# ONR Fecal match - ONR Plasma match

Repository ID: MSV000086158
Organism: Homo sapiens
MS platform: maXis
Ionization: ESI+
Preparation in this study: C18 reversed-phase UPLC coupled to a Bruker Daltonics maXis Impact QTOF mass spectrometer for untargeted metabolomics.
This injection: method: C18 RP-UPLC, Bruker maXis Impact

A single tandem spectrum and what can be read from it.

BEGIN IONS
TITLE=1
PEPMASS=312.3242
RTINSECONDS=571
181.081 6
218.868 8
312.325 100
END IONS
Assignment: Ion formula C20H42NO+; adduct and structure open. This scan alone may not settle the call.
